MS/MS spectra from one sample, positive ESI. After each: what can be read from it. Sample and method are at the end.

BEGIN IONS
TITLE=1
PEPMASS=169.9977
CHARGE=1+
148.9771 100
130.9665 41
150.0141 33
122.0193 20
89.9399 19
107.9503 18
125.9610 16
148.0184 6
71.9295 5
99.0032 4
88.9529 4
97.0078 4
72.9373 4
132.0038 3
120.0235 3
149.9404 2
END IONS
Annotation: Reads as inorganic or metal-containing ion. Estimated probability 0.80. Observed at 66 s.

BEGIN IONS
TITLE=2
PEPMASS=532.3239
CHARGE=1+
532.3240 100 C28H47NNaO7+ precursor
413.2661 24 C24H38NaO4+
142.0474 16 C4H9NNaO3+
470.3223 10
514.3131 7 C28H45NNaO6+
414.2700 4
391.6830 3
220.0936 2 C10H15NNaO3+
466.9322 2
335.3269 2
301.7490 2
59.9374 2
END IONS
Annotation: Likely Thr-CA, CC(O)C(NC(=O)CCC(C)C1CCC2C3C(O)CC4CC(O)CCC4(C)C3CC(O)C12C)C(=O)O or a close isomer (C28H47NO7, [M+Na]+). Class: Steroids and steroid derivatives. Estimated probability 0.84. Observed at 269 s.
Structure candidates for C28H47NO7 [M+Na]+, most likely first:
  Thr-CA, CC(O)C(NC(=O)CCC(C)C1CCC2C3C(O)CC4CC(O)CCC4(C)C3CC(O)C12C)C(=O)O: 7%
  CC(O)C(NC(=O)CCC(C)C1C(O)CC2C3C(O)CC4CC(O)CCC4(C)C3CCC21C)C(=O)O (in silico): 3%
  not listed: 90%

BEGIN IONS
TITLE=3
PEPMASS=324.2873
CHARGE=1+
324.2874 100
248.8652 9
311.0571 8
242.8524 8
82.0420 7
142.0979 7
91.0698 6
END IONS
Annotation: Ion formula C18H39NNaO2+; adduct and structure open. Another ion of the same compound would help confirm this. Observed at 345 s.

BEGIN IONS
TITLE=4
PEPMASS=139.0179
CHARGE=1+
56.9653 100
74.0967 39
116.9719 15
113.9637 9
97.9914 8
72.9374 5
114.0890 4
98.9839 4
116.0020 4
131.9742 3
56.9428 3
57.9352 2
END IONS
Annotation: Reads as inorganic or metal-containing ion. Estimated probability 0.80. Observed at 433 s.

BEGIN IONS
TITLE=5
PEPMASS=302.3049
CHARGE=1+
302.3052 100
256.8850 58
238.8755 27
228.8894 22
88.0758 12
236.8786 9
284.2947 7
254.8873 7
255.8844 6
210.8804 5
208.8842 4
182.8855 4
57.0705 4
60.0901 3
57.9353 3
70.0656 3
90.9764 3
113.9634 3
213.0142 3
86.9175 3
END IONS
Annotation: Losses from the precursor: H2O to 284.2947. Observed at 716 s.

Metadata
Instrument: Q Exactive
Run type: standard
Method: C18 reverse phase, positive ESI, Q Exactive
Data set: ONR Primary Bile acids
Tags: GNPS, Metabolomics, Bile acids
